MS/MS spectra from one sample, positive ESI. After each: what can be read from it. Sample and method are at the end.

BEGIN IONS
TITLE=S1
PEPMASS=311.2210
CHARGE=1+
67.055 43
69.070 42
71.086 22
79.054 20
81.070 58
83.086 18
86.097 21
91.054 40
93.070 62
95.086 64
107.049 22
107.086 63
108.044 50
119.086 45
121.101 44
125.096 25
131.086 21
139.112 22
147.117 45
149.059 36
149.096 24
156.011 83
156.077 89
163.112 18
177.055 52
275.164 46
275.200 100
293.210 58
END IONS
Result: Losses from the precursor: H2O to 293.210, 2 H2O to 275.200. Low-mass fragments fit 163.112 C11H15O+, 149.096 C10H13O+, 147.117 C11H15+, 139.112 C9H15O+, 121.101 C9H13+, 119.086 C9H11+, 107.086 C8H11+, 95.086 C7H11+, 93.070 C7H9+, 91.054 C7H7+, 86.097 C5H12N+, 83.086 C6H11+, 81.070 C6H9+, 79.054 C6H7+, 71.086 C5H11+, 69.070 C5H9+, 67.055 C5H7+. RT = 204 s

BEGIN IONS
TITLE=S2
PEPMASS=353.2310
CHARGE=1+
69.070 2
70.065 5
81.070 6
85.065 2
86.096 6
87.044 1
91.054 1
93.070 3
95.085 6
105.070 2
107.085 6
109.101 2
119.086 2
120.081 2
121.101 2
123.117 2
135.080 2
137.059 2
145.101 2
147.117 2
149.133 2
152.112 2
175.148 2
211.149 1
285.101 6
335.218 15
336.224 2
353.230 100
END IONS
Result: Low-mass fragments fit 149.133 C11H17+, 147.117 C11H15+, 145.101 C11H13+, 123.117 C9H15+, 121.101 C9H13+, 119.086 C9H11+, 109.101 C8H13+, 107.085 C8H11+, 105.070 C8H9+, 95.085 C7H11+, 93.070 C7H9+, 91.054 C7H7+, 87.044 C4H7O2+, 86.096 C5H12N+, 81.070 C6H9+, 70.065 C4H8N+, 69.070 C5H9+. RT = 207 s

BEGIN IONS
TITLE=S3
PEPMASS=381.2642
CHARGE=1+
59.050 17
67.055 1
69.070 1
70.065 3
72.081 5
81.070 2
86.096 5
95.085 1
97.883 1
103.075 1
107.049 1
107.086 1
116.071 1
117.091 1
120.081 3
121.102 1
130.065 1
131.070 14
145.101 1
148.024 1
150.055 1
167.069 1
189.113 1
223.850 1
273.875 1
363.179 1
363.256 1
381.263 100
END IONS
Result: Low-mass fragments fit 145.101 C11H13+, 121.102 C9H13+, 117.091 C6H13O2+, 116.071 C5H10NO2+, 107.049 C7H7O+, 95.085 C7H11+, 86.096 C5H12N+, 81.070 C6H9+, 72.081 C4H10N+, 70.065 C4H8N+, 69.070 C5H9+, 67.055 C5H7+, 59.050 C3H7O+. RT = 208 s

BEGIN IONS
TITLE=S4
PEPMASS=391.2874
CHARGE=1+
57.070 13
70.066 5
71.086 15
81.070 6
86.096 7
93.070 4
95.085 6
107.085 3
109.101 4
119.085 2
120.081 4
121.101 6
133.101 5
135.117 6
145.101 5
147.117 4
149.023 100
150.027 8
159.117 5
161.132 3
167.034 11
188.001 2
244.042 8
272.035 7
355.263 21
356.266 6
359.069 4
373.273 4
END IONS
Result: Tentative formulas, best first: C21H43O4S+, score 0.24. Low-mass fragments fit 135.117 C10H15+, 121.101 C9H13+, 95.085 C7H11+, 86.096 C5H12N+, 81.070 C6H9+, 71.086 C5H11+, 70.066 C4H8N+, 57.070 C4H9+. RT = 209 s

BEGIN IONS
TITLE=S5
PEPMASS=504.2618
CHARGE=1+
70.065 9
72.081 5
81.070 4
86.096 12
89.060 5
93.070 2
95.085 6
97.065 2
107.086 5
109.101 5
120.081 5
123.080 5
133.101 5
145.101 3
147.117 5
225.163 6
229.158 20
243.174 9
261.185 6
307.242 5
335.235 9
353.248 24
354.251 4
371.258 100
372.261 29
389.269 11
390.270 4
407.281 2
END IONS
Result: The ion is C24H42NO8S+. RT = 211 s

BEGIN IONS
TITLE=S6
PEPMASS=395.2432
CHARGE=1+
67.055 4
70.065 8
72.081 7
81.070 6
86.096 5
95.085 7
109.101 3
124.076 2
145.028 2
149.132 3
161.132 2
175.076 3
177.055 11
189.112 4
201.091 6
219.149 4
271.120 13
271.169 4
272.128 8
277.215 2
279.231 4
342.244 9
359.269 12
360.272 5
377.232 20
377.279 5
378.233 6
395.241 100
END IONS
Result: Losses from the precursor: H2O to 377.232. Low-mass fragments fit 161.132 C12H17+, 149.132 C11H17+, 109.101 C8H13+, 95.085 C7H11+, 86.096 C5H12N+, 81.070 C6H9+, 72.081 C4H10N+, 70.065 C4H8N+, 67.055 C5H7+. RT = 217 s

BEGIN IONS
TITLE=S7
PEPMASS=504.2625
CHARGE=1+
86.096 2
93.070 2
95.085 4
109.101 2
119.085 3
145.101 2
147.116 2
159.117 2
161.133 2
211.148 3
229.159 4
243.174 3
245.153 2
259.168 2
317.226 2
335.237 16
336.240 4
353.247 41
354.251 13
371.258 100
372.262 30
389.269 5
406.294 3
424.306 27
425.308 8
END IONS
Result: Ion formula probably C24H42NO8S+. RT = 235 s

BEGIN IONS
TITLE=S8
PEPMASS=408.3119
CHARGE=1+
81.070 8 C6H9+
93.070 5 C7H9+
95.085 8 C7H11+
105.070 6 C8H9+
107.085 7 C8H11+
109.101 5 C8H13+
119.085 6 C9H11+
121.101 5 C9H13+
131.086 6 C10H11+
133.101 8 C10H13+
135.117 5 C10H15+
145.101 6 C11H13+
147.117 5 C11H15+
159.117 12 C12H15+
161.133 7 C12H17+
173.132 6 C13H17+
187.148 5 C14H19+
199.148 7 C15H19+
211.148 4
213.163 11 C16H21+
227.179 4
245.153 5
319.242 4 C24H31+ (H11NO4 lost)
337.252 7 C24H33O+ (H9NO3 lost)
355.263 100 C24H35O2+ (2 H2O + NH3 lost)
356.267 26
373.274 27 C24H37O3+ (H2O + NH3 lost)
374.278 7
END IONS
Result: Tentatively 7alpha-hydroxy-3-oxo-5beta-cholan-24-oate, CC(CCC(=O)O)C1CCC2C3C(O)CC4CC(=O)CCC4(C)C3CCC12C or a related isomer (C24H38O4, [M+NH4]+). Likely class: Steroids and steroid derivatives. (p = 0.69). RT = 235 s.
Chance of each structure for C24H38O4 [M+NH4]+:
  Apocholic acid, CC(CCC(=O)O)C1CCC2=C3CCC4CC(O)CCC4(C)C3CC(O)C21C (0.30)
  7alpha-hydroxy-3-oxo-5beta-cholan-24-oate, CC(CCC(=O)O)C1CCC2C3C(O)CC4CC(=O)CCC4(C)C3CCC12C (0.12)
  not listed (0.58)

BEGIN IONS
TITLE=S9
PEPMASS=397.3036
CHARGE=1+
67.055 2 C5H7+
69.070 3 C5H9+
70.065 6 C4H8N+
72.081 2 C4H10N+
74.060 11 C3H8NO+
81.070 6 C6H9+
84.081 2 C5H10N+
86.060 9 C4H8NO+
88.076 1 C4H10NO+
93.070 2 C7H9+
95.086 6 C7H11+
99.081 1 C6H11O+
107.049 1 C7H7O+
107.086 2 C8H11+
109.101 3 C8H13+
119.085 1 C9H11+
121.101 2 C9H13+
131.086 1 C10H11+
133.101 1 C10H13+
135.116 1 C10H15+
229.194 1
259.208 1
272.128 3
279.232 4 C18H31O2+
361.283 1 C22H37N2O2+ (2 H2O lost)
379.292 6
380.299 1
397.304 100 precursor
END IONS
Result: Likely formula C22H40N2O4 ([M+H]+, ion C22H41N2O4+). (p = 0.75). RT = 238 s

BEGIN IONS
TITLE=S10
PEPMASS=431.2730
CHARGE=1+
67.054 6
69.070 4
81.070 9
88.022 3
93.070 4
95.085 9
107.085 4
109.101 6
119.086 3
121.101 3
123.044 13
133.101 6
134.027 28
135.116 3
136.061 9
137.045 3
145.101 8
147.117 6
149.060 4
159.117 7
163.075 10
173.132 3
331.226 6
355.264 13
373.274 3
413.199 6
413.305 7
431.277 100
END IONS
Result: Low-mass fragments fit 173.132 C13H17+, 159.117 C12H15+, 147.117 C11H15+, 145.101 C11H13+, 135.116 C10H15+, 133.101 C10H13+, 121.101 C9H13+, 119.086 C9H11+, 109.101 C8H13+, 107.085 C8H11+, 95.085 C7H11+, 93.070 C7H9+, 81.070 C6H9+, 69.070 C5H9+, 67.054 C5H7+. RT = 243 s

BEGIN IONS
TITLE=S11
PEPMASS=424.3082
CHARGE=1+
81.070 24 C6H9+
90.977 12
95.086 25 C7H11+
107.085 16 C8H11+
114.091 35
115.087 16
119.085 13 C9H11+
130.086 16
131.086 12 C10H11+
131.118 24
133.101 14 C10H13+
137.060 32 C8H9O2+
145.101 18 C11H13+
147.117 12 C11H15+
157.097 18
159.117 16 C12H15+
257.189 20
335.236 26 C24H31O+ (H11NO4 lost)
345.243 13 C22H33O3+ (C2H9NO2 lost)
353.248 65 C24H33O2+ (H9NO3 lost)
354.251 18
371.258 100 C24H35O3+ (2 H2O + NH3 lost)
372.262 29
389.269 81 C24H37O4+ (H2O + NH3 lost)
390.272 26
405.262 21
405.312 27
424.310 14 precursor
END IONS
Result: Ion formula probably C24H42NO5+. This scan alone may not settle the call. (p = 0.84). RT = 253 s

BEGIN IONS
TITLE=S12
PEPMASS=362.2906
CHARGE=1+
67.055 39 C5H7+
69.070 11 C5H9+
71.049 100 C4H7O+
71.086 11 C5H11+
81.070 60 C6H9+
83.086 9 C6H11+
91.054 12 C7H7+
93.070 16 C7H9+
95.085 23 C7H11+
97.101 16 C7H13+
99.080 13 C6H11O+
107.086 12 C8H11+
109.101 35 C8H13+
119.085 9 C9H11+
121.101 12 C9H13+
123.117 21 C9H15+
125.096 22 C8H13O+
133.101 10 C10H13+
135.117 12 C10H15+
155.107 27 C9H15O2+
155.143 77 C10H19O+
159.117 11 C12H15+
173.117 77 C9H17O3+
189.112 22 C9H17O4+
227.164 20
275.200 27
277.216 22 C18H29O2+ (CH11NO3 lost)
293.210 25
END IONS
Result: Tentatively the lipid FA 19:1;O3 (C19H36O5, [M+NH4]+). (p = 0.64). RT = 256 s

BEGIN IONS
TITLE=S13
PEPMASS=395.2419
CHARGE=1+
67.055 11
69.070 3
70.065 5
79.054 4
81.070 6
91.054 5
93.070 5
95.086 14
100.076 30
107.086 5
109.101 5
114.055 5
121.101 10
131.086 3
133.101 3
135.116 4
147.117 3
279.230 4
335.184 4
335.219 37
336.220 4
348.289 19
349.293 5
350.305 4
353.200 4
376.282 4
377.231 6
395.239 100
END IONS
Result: Losses from the precursor: H2O to 377.231. Low-mass fragments fit 147.117 C11H15+, 135.116 C10H15+, 133.101 C10H13+, 131.086 C10H11+, 121.101 C9H13+, 114.055 C5H8NO2+, 109.101 C8H13+, 107.086 C8H11+, 95.086 C7H11+, 93.070 C7H9+, 91.054 C7H7+, 81.070 C6H9+, 79.054 C6H7+, 70.065 C4H8N+, 69.070 C5H9+, 67.055 C5H7+. RT = 257 s

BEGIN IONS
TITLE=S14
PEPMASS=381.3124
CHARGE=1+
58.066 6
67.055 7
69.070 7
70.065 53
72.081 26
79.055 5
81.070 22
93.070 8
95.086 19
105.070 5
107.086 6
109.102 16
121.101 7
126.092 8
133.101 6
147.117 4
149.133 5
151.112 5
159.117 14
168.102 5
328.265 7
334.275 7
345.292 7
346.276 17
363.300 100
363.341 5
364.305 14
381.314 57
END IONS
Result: Tentative formulas, best first: C22H41N2O3+, score 0.70. If right, neutral C22H40N2O3, [M+H]+. Under C22H41N2O3+: fragment formulas: 363.300 C22H39N2O2+, 346.276 C22H36NO2+, 334.275 C21H36NO2+, 328.265 C22H34NO+, 168.102 C9H14NO2+, 159.117 C12H15+, 151.112 C10H15O+, 149.133 C11H17+, 147.117 C11H15+, 133.101 C10H13+, 126.092 C7H12NO+, 121.101 C9H13+, 109.102 C8H13+, 107.086 C8H11+, 105.070 C8H9+, 95.086 C7H11+, 93.070 C7H9+, 81.070 C6H9+, 79.055 C6H7+, 72.081 C4H10N+, 70.065 C4H8N+, 69.070 C5H9+, 67.055 C5H7+, 58.066 C3H8N+. Losses from the precursor: H2O + NH3 to 346.276. RT = 263 s

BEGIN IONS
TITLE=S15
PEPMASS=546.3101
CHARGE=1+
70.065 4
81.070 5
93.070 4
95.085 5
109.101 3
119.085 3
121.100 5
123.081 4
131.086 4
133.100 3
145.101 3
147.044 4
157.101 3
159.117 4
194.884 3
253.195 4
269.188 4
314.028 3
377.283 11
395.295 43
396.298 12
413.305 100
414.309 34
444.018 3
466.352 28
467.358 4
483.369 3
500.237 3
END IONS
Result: The ion is C27H48NO8S+. This scan alone may not settle the call. RT = 265 s

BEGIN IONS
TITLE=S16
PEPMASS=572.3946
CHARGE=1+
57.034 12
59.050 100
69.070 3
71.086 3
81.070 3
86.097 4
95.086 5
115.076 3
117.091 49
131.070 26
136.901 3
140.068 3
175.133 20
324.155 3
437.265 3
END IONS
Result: Tentative formulas, best first: C34H54NO6+, score 0.72. Under C34H54NO6+: assigned ions: 175.133 C9H19O3+, 131.070 C6H11O3+, 117.091 C6H13O2+, 95.086 C7H11+, 59.050 C3H7O+, 57.034 C3H5O+. RT = 273 s

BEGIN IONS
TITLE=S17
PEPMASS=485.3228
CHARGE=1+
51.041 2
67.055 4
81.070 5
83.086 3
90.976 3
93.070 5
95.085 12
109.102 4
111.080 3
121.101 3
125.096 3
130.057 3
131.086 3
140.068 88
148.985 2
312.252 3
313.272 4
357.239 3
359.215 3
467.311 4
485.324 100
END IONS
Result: Ion formula probably C30H45O5+. This scan alone may not settle the call. RT = 278 s

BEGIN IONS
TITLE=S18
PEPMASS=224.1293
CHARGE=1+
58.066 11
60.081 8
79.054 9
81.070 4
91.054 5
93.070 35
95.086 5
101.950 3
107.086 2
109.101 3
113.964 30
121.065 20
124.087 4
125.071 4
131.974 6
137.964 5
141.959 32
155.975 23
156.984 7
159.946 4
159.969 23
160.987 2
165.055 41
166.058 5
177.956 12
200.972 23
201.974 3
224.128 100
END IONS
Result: The ion is C12H18NO3+. RT = 286 s

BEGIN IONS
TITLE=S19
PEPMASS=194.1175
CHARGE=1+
58.066 5 C3H8N+
95.049 72 C6H7O+ (C5H9NO lost)
121.028 6 C7H5O2+ (C4H11N lost)
123.080 11 C8H11O+ (C3H5NO lost)
135.044 16 C8H7O2+ (C3H9N lost)
139.039 3
149.060 23 C9H9O2+ (C2H7N lost)
167.070 100
177.055 4
194.117 32 precursor
END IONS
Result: The ion is C11H16NO2+. (p = 0.92). RT = 288 s

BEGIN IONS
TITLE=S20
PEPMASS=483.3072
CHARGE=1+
57.034 3
67.055 5 C5H7+
69.070 2
79.055 2
81.070 6 C6H9+
83.086 5 C6H11+
93.070 3
95.086 9 C7H11+
98.984 2
104.107 5
107.086 4 C8H11+
109.101 5 C8H13+
119.085 2
121.101 2
123.043 2
135.117 2
140.068 6
149.060 3
157.101 2
161.132 2
277.178 2
277.215 2
299.256 8
333.240 5
437.264 71 C21H42O7P+ (C2H6O lost)
438.267 25
465.297 4 C23H46O7P+ (H2O lost)
483.306 100 precursor
END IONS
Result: Ion formula probably C23H48O8P+. This scan alone may not settle the call. (p = 0.71). RT = 295 s

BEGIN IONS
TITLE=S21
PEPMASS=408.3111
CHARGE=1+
75.027 7
81.070 4
92.053 3
95.086 4 C7H11+
107.085 5 C8H11+
109.101 3
121.101 5 C9H13+
133.101 4
135.117 6 C10H15+
145.101 3
147.117 5 C11H15+
159.117 5 C12H15+
161.133 5 C12H17+
211.148 4
213.164 8 C16H21+
227.179 4
241.159 3
243.211 22 C18H27+
244.214 5
285.221 4
319.242 10 C24H31+ (H11NO4 lost)
337.252 43 C24H33O+ (H9NO3 lost)
338.256 13
355.263 100 C24H35O2+ (2 H2O + NH3 lost)
356.267 28
373.274 36 C24H37O3+ (H2O + NH3 lost)
374.277 10
408.311 8 precursor
END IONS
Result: Tentatively 7alpha-hydroxy-3-oxo-5beta-cholan-24-oate, CC(CCC(=O)O)C1CCC2C3C(O)CC4CC(=O)CCC4(C)C3CCC12C or a related isomer (C24H38O4, [M+NH4]+). Likely class: Steroids and steroid derivatives. (p = 0.67). RT = 297 s.
Chance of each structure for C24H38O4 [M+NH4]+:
  Apocholic acid, CC(CCC(=O)O)C1CCC2=C3CCC4CC(O)CCC4(C)C3CC(O)C21C (0.30)
  7alpha-hydroxy-3-oxo-5beta-cholan-24-oate, CC(CCC(=O)O)C1CCC2C3C(O)CC4CC(=O)CCC4(C)C3CCC12C (0.12)
  not listed (0.58)

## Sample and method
Species: Mus musculus
Mass spectrometer: Q Exactive
Preparation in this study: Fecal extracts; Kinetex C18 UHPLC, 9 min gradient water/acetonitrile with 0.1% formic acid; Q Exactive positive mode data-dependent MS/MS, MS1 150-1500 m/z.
Strain: C57BL/6N
Method: C18 UHPLC, Q Exactive, positive mode
Material: feces
Data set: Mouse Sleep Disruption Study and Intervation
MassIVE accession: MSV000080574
